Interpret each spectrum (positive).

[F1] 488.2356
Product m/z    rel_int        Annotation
84.0800        423            C5H10N+
86.0594        819            C4H8NO+
86.0963        539            C5H12N+
110.0699       351            C5H8N3+
112.0848       200
116.0705       132            C5H10NO2+
127.0866       326            C6H11N2O+
129.1026       559            C6H13N2O+
136.0803       202
138.0515       163
143.0823       678
143.1169       362            C7H15N2O+
155.0808       213            C7H11N2O2+
171.0763       1000           C7H11N2O3+
175.1176       162            C6H15N4O2+
197.0970       154
205.0805       291            C7H13N2O5+
214.1265       153
301.1199       160
318.1297       737
319.1295       170
412.2264       206
Annotation?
C20H34N5O9+; most likely C20H33N5O9 as [M+H]+. No structure assigned. Estimated probability 0.73. tR 135 s.
Candidates for C20H33N5O9 [M+H]+, with the chance of each: 0.25 CC(C)CC(NC(=O)CN)C(=O)N1CC(O)CC1C(=O)NCC(=O)NC(CCC(=O)O)C(=O)O; 0.03 CCC(C)C(NC(=O)CN)C(=O)N1CC(O)CC1C(=O)NCC(=O)NC(CCC(=O)O)C(=O)O (in silico); 0.72 other

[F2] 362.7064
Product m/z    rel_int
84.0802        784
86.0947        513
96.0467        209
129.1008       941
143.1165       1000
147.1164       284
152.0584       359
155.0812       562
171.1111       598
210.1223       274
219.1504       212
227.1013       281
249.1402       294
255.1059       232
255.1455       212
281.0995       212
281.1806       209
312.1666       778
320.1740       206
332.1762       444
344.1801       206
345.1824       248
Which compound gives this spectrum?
Fragments with one fitting formula: 147.1164 C11H15+, 86.0947 C5H12N+, 84.0802 C5H10N+. Commonly read as 86.0947 (leucine or isoleucine immonium), 84.0802 (lysine or pipecolate immonium), though other structures fit. tR 133 s.

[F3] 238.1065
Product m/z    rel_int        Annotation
79.0555        43
103.0527       56             C8H7+
105.0691       292            C8H9+
106.0723       65
107.0485       77             C7H7O+
110.0694       43
117.0566       85
119.0728       83
120.0791       47             C8H10N+
130.0655       126            C9H8N+
132.0807       1000           C9H10N+
133.0838       59
135.0797       73             C9H11O+
192.1010       313            C11H14NO2+
What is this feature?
Tentatively 2-[(2-methoxyacetyl)amino]-3-phenylpropanoic acid, COCC(=O)NC(Cc1ccccc1)C(=O)O or a related isomer (C12H15NO4, [M+H]+). Likely class: Carboxylic acids and derivatives. Estimated probability 0.51. tR 131 s.
Candidates for C12H15NO4 [M+H]+, with the chance of each: 0.34 2-[(2-methoxyacetyl)amino]-3-phenylpropanoic acid, COCC(=O)NC(Cc1ccccc1)C(=O)O; 0.05 N-lactoyl-phenylalanine, CC(O)C(=O)NC(Cc1ccccc1)C(=O)O; 0.61 other

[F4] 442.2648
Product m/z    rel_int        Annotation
84.0435        703            C4H6NO+
84.0796        846            C5H10N+
86.0594        587            C4H8NO+
110.0710       548            C5H8N3+
115.0860       344            C5H11N2O+
116.0666       259
127.0883       226
129.1018       1000           C6H13N2O+
130.0508       347
141.1017       322            C7H13N2O+
169.1001       298            C13H13+
185.1280       220            C9H17N2O2+
205.0833       220
211.1139       273
213.0871       391            C9H13N2O4+
214.0897       278
226.1544       391            C11H20N3O2+
230.1150       601
231.1110       267            C13H15N2O2+
255.1492       317
268.1347       251
312.1620       317
Best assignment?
C20H36N5O6+; most likely C20H35N5O6 as [M+H]+. No structure assigned. A better scan would help confirm this. Estimated probability 0.90. tR 133 s.
Candidates for C20H35N5O6 [M+H]+, with the chance of each: 0.07 CC(C)CC(N)C(=O)NC(C(=O)N1CCCC1C(=O)NC(CC(N)=O)C(=O)O)C(C)C (in silico); 0.05 CCC(C)C(N)C(=O)NC(C(=O)N1CCCC1C(=O)NC(CC(N)=O)C(=O)O)C(C)C (in silico); 0.88 other

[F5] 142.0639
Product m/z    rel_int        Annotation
75.0248        53
77.0369        42             C6H5+
84.9582        66
89.0368        203            C7H5+
90.0449        103
91.0535        183
97.9681        55
103.0584       53
104.0481       44             C7H6N+
111.9674       43
115.0531       1000           C9H7+
116.0597       286
117.0559       299
118.0615       45
129.0559       56
130.9727       59
140.0490       83
142.0600       87
Annotation?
Ion formula probably C10H8N+. Estimated probability 0.89. tR 126 s.

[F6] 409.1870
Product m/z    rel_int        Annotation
87.0521        52
93.0469        46
110.0718       60
132.0570       44
136.0752       125            C8H10NO+
139.0844       50
142.0639       74             C10H8N+
146.0601       272            C9H8NO+
147.0656       75
159.0902       64             C10H11N2+
186.1184       44
188.0695       1000           C11H10NO2+
188.1310       52
189.0759       124            C9H9N4O+
190.0773       83
199.0890       59
205.0931       157            C6H13N4O4+
238.9927       51
245.1117       61
260.0830       55
280.0954       53             C17H14NO3+
339.2184       48
Annotation?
C22H25N4O4+; most likely C22H24N4O4 as [M+H]+. No structure assigned. Estimated probability 0.88. tR 123 s.

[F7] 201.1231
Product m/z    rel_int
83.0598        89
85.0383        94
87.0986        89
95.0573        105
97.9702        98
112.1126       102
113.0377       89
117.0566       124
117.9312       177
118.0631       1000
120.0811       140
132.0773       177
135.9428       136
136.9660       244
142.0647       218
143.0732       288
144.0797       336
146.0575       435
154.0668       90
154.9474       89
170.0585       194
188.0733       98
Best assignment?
Ion formula probably C9H17N2O3+. A better scan would help confirm this. Much of the strong signal is not assigned to this ion. tR 125 s.

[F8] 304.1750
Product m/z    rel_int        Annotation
84.0784        42
91.0525        87             C7H7+
98.0599        178            C5H8NO+
103.0532       48             C8H7+
120.0792       138            C8H10N+
129.1016       58             C6H13N2O+
130.0628       46
153.0686       52             C12H9+
172.1115       54             C12H14N+
175.0860       90             C10H11N2O+
200.1073       65             C13H14NO+
217.1329       413            C13H17N2O+
218.1315       67
245.1281       1000           C14H17N2O2+
246.1331       64
304.1766       242            C15H22N5O2+ (precursor)
Best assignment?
[M+H]+ of C15H21N5O2; probably N=C(N)NCCCC1NC(=O)C(Cc2ccccc2)NC1=O or a near isomer. Likely class: Carboxylic acids and derivatives. Estimated probability 0.76. tR 127 s.
Candidates for C15H21N5O2 [M+H]+, with the chance of each: 0.76 N=C(N)NCCCC1NC(=O)C(Cc2ccccc2)NC1=O; 0.24 other

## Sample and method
Organism: Cutibacterium acnes
Mass spectrometer: maXis
Time: 72 h anaerobic incubation
Extract: methanol
Method: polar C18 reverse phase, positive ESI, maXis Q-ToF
Medium: fecal culture medium with bile salts
Material: bacterial culture
Strain: Propionibacterium acnes HL110PA3
Study: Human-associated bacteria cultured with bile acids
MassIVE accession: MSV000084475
